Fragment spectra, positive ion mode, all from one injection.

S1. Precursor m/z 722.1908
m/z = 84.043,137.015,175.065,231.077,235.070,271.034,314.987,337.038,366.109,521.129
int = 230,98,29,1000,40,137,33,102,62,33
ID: Unassigned. Retention time: 1036 s.

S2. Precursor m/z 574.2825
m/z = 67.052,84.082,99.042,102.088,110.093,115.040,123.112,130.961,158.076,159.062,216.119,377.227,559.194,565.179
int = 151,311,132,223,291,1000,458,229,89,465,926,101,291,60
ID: Best ion formula, uncertain: C27H44NO12+. This scan alone may not settle the call. Some main peaks are unassigned, so the spectrum may be mixed. Retention time: 1040 s.

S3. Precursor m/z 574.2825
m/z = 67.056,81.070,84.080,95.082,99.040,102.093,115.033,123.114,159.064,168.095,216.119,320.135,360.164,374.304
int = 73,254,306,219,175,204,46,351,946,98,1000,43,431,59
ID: Best ion formula, uncertain: C27H44NO12+. Some main peaks are unassigned, so the spectrum may be mixed. Retention time: 1053 s.

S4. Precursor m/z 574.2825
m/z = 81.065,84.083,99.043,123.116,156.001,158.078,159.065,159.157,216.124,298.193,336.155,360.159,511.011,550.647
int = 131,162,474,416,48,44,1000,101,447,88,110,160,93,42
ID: Best ion formula, uncertain: C27H44NO12+. Retention time: 1064 s.

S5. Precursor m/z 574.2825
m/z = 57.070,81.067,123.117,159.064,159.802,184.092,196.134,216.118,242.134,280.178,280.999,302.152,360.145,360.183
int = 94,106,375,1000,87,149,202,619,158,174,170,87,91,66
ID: Best ion formula, uncertain: C27H44NO12+. This scan alone may not settle the call. Retention time: 1067 s.

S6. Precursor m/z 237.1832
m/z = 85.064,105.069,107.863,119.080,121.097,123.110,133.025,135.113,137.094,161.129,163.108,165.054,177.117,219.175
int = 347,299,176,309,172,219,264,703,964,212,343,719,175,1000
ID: C15H25O2+; most likely C15H24O2 as [M+H]+. No structure assigned. Some main peaks are unassigned, so the spectrum may be mixed. Retention time: 1098 s.

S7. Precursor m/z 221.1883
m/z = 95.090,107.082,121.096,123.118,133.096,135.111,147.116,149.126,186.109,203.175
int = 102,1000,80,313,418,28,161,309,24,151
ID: Best ion formula, uncertain: C15H25O+. Some main peaks are unassigned, so the spectrum may be mixed. Retention time: 1103 s.

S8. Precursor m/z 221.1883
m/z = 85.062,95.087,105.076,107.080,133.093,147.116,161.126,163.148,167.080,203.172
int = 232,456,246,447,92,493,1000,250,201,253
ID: Best ion formula, uncertain: C15H25O+. This scan alone may not settle the call. Some main peaks are unassigned, so the spectrum may be mixed. Retention time: 1109 s.

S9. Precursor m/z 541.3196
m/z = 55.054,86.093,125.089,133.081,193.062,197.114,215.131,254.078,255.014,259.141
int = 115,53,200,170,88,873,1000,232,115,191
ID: Best ion formula, uncertain: C25H49O12+. This scan alone may not settle the call. Some main peaks are unassigned, so the spectrum may be mixed. Retention time: 1111 s.

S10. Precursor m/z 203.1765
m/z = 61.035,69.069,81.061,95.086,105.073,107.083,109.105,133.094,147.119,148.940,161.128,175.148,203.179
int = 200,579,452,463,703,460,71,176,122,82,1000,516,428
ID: Neutral losses: C3H6 to 161.128. By mass alone: 69.069 C5H9+. Retention time: 1113 s.

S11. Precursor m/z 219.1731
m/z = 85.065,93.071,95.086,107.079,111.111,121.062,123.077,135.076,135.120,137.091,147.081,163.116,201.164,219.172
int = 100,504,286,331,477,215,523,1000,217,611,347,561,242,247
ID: Composition C15H23O+; not identified further. Some main peaks are unassigned, so the spectrum may be mixed. Retention time: 1119 s.

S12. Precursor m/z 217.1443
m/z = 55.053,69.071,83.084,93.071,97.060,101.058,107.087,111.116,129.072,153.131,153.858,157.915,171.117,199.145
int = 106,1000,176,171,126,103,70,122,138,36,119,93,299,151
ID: Best ion formula, uncertain: C11H21O4+. Retention time: 1120 s.

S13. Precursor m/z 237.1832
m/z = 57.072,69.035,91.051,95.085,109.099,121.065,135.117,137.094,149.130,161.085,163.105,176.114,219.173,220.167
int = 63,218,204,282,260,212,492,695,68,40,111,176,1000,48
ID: Neutral losses: H2O to 219.173. Best ion formula, uncertain: C15H25O2+. Retention time: 1125 s.

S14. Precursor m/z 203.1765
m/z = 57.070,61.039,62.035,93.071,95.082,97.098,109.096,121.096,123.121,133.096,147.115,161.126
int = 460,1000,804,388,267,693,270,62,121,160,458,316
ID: By mass alone: 57.070 C4H9+. Retention time: 1127 s.

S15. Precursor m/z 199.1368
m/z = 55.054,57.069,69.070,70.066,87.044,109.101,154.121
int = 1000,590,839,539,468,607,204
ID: Unknown. Retention time: 1129 s.

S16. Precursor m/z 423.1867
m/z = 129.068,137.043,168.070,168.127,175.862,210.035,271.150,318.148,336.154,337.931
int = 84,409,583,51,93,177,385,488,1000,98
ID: Ranked ion formulas (unconfirmed): C23H27N4O2S+ 0.08. Retention time: 1129 s.

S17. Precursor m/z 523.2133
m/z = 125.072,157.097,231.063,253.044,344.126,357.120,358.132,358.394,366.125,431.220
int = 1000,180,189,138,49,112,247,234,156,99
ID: Ranked ion formulas (unconfirmed): C21H35N2O13+ 0.19. Retention time: 1132 s.

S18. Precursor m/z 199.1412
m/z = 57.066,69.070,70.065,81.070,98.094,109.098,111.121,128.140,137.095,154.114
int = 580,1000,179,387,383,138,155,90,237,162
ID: Unassigned. Retention time: 1135 s.

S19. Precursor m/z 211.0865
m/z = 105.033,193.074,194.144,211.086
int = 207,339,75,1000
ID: Neutral losses: H2O to 193.074. C13H11N2O+; most likely C13H10N2O as [M+H]+. No structure assigned. Retention time: 1163 s.

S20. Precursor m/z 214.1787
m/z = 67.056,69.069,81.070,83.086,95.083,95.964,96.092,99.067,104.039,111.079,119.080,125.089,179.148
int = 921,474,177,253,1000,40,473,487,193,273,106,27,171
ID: Best ion formula, uncertain: C12H24NO2+. Retention time: 1173 s.

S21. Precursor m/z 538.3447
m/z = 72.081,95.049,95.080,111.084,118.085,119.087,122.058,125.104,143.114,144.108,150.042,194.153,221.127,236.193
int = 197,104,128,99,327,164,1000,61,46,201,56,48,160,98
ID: By mass alone: 118.085 C5H12NO2+, 72.081 C4H10N+. Retention time: 1173 s.

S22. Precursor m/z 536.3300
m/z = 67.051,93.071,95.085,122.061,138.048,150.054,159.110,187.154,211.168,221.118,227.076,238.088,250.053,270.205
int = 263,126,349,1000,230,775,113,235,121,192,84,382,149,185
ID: By mass alone: 93.071 C7H9+. Retention time: 1174 s.

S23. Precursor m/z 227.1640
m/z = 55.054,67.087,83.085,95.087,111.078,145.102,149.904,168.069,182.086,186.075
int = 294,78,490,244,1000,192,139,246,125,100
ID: Best ion formula, uncertain: C13H23O3+. Some main peaks are unassigned, so the spectrum may be mixed. Retention time: 1180 s.

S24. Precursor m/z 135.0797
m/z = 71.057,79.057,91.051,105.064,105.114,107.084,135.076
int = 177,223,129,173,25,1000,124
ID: Neutral losses: CO to 107.084. C9H11O+; most likely C9H10O as [M+H]+. No structure assigned. Retention time: 1191 s.
Ranked candidates for C9H10O [M+H]+: 23% 2,4-Dimethylbenzaldehyde, Cc1ccc(C=O)c(C)c1; 7% 3,4-Dimethylbenzaldehyde, Cc1ccc(C=O)cc1C; 4% 3,5-Dimethylbenzaldehyde, Cc1cc(C)cc(C=O)c1; 66% none of these

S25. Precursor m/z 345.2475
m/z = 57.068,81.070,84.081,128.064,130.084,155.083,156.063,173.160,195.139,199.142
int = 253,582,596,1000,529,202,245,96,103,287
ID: By mass alone: 84.081 C5H10N+, 57.068 C4H9+. Retention time: 1192 s.

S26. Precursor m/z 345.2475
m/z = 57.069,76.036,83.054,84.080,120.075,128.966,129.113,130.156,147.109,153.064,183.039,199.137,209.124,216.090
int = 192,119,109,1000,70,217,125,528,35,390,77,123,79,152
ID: By mass alone: 84.080 C5H10N+, 57.069 C4H9+. Retention time: 1193 s.

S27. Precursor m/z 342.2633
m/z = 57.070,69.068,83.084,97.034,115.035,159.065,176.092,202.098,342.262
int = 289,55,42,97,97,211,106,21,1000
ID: By mass alone: 83.084 C6H11+, 69.068 C5H9+, 57.070 C4H9+. Ranked ion formulas (unconfirmed): C19H36NO4+ 0.70. Retention time: 1199 s.

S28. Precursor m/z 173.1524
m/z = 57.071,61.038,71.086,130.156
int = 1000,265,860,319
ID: C10H21O2+; most likely C10H20O2 as [M+H]+. No structure assigned. Retention time: 1206 s.
Ranked candidates for C10H20O2 [M+H]+: 19% Octyl acetate, CCCCCCCCOC(C)=O; 9% 2-Ethylhexyl acetate, CCCCC(CC)COC(C)=O; 72% none of these

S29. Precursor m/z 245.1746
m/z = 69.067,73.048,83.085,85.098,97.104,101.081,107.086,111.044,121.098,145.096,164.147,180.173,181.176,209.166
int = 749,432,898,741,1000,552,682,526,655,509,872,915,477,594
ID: Composition C13H25O4+; not identified further. This scan alone may not settle the call. Some main peaks are unassigned, so the spectrum may be mixed. Retention time: 1206 s.

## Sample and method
Source: Streptomyces sp.
Instrument: 6530A Q-TOF LC/MS
Dataset: Mexican Actinobacterial Isolates
Keywords: Streptomyces, Nocardia, Natural products
Repository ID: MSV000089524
